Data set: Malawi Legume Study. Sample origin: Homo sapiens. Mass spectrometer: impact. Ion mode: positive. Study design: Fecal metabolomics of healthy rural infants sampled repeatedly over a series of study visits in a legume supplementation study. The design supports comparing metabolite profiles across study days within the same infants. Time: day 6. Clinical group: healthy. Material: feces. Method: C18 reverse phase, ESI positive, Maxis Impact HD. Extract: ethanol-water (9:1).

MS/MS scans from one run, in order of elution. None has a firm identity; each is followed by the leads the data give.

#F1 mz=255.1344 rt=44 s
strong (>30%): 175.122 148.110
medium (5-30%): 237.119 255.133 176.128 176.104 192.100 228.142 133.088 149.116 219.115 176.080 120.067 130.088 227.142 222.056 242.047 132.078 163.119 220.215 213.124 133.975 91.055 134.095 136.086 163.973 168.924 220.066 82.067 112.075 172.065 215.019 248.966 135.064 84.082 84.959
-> The ion is C12H19N2O4+.

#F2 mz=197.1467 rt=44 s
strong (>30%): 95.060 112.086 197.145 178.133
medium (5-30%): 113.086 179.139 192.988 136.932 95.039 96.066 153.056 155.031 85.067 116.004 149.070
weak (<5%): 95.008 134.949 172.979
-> No confident match or formula.

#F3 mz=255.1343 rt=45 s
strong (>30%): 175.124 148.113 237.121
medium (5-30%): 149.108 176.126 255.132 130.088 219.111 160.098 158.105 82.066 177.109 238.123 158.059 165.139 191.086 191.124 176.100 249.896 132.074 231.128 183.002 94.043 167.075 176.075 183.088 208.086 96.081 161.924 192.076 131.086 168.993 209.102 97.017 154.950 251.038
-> [M+H]+ of C12H18N2O4, probably pyrraline, NC(CCCCn1c(C=O)ccc1CO)C(=O)O. Estimated probability 0.79.
Chance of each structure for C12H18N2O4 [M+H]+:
  pyrraline, NC(CCCCn1c(C=O)ccc1CO)C(=O)O: 79%
  not listed: 21%

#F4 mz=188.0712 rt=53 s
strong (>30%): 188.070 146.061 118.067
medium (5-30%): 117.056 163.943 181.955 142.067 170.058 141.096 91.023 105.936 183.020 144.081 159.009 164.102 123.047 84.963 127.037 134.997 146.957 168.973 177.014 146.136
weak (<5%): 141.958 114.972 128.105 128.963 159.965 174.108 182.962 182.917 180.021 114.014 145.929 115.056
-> Mass differences fit C2H2O to 146.061. The ion is C11H10NO2+.

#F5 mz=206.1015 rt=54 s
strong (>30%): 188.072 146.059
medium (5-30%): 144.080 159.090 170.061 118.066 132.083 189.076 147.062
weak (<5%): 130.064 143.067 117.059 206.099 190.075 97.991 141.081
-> Ion formula probably C8H16NO5+. The call may need more than this one scan. Some main peaks are unassigned, so the spectrum may be mixed.

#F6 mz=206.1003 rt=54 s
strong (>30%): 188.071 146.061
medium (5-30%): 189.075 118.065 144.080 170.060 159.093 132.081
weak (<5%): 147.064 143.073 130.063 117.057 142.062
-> By mass alone: 144.080 C10H10N+, 132.081 C9H10N+, 118.065 C8H8N+.

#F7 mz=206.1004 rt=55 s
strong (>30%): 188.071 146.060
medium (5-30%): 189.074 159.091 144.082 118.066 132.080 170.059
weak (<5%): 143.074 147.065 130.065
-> By mass alone: 144.082 C10H10N+, 132.080 C9H10N+, 118.066 C8H8N+.

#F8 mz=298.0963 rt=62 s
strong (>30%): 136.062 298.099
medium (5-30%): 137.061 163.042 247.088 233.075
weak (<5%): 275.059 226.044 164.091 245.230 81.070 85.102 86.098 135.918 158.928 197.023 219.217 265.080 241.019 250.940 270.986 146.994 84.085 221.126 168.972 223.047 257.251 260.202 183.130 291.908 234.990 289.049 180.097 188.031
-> [M+H]+ of C11H15N5O3S; best candidate, uncertain: 5'-methylthioadenosine, CSCC1OC(n2cnc3c(N)ncnc32)C(O)C1O. Likely class: 5'-deoxyribonucleosides. Estimated probability 0.56.
Chance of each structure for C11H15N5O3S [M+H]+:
  5'-methylthioadenosine, CSCC1OC(n2cnc3c(N)ncnc32)C(O)C1O: 56%
  CSC1C(O)C(CO)OC1n1cnc2c(N)ncnc21: 6%
  CC1(n2cnc3c(N)ncnc32)OC(CO)C(O)C1S: 5%
  not listed: 33%

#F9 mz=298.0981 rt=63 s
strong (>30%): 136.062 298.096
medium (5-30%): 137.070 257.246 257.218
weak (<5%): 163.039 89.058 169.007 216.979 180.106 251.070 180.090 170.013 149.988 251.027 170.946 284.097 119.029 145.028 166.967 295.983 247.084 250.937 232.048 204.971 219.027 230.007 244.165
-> [M+H]+ of C11H15N5O3S; best candidate, uncertain: 5'-methylthioadenosine, CSCC1OC(n2cnc3c(N)ncnc32)C(O)C1O. Likely class: 5'-deoxyribonucleosides. Estimated probability 0.56.
Chance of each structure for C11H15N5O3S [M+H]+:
  5'-methylthioadenosine, CSCC1OC(n2cnc3c(N)ncnc32)C(O)C1O: 56%
  CSC1C(O)C(CO)OC1n1cnc2c(N)ncnc21: 13%
  CC1(n2cnc3c(N)ncnc32)OC(CO)C(O)C1S: 5%
  not listed: 26%

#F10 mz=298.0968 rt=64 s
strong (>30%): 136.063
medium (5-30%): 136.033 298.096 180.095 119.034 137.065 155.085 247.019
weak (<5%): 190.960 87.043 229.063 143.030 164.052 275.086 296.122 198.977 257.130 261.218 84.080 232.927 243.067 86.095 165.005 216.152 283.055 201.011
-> [M+H]+ of C11H15N5O3S; best candidate, uncertain: 5'-methylthioadenosine, CSCC1OC(n2cnc3c(N)ncnc32)C(O)C1O. A better scan would help confirm this. Estimated probability 0.52.
Chance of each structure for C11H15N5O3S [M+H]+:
  5'-methylthioadenosine, CSCC1OC(n2cnc3c(N)ncnc32)C(O)C1O: 52%
  CSC1C(O)C(CO)OC1n1cnc2c(N)ncnc21: 12%
  CC1(n2cnc3c(N)ncnc32)OC(CO)C(O)C1S: 5%
  not listed: 31%

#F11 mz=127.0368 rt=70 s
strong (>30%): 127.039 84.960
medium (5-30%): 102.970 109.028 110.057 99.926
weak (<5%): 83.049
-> Likely inorganic or metal-containing ion. A better scan would help confirm this. Estimated probability 0.77.

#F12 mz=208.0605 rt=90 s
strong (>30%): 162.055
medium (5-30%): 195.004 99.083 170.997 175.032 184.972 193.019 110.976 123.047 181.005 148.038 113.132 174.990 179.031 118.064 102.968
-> Mass differences fit CH2O2 to 162.055. Ion formula probably C10H10NO4+. Estimated probability 0.80.

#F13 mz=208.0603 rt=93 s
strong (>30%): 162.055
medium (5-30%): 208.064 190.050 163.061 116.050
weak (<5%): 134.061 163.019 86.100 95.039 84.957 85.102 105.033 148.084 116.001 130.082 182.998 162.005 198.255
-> Mass differences fit H2O to 190.050, CH2O2 to 162.055. Ion C10H10NO4+, likely [M+H]+ of C10H9NO4; structure open. A better scan would help confirm this. Estimated probability 0.88.

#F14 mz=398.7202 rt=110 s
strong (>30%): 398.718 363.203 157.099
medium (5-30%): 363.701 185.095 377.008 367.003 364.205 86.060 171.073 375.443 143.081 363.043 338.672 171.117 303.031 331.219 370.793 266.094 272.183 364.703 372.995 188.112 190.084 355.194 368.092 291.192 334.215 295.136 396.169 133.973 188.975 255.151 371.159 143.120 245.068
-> By mass alone: 171.117 C13H15+, 143.081 C6H11N2O2+, 86.060 C4H8NO+.

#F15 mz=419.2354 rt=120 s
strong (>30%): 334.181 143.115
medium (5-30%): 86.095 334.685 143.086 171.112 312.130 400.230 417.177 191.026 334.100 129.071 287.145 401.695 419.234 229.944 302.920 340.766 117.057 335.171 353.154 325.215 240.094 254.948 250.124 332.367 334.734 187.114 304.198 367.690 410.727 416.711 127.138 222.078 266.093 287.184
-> By mass alone: 143.086 C11H11+, 129.071 C10H9+.

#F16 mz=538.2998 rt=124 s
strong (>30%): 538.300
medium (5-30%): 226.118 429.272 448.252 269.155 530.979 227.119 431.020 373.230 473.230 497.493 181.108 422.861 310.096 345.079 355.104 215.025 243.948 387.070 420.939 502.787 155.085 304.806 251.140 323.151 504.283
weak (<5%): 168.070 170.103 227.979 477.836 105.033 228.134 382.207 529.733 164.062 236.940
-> By mass alone: 170.103 C6H12N5O+, 155.085 C12H11+.
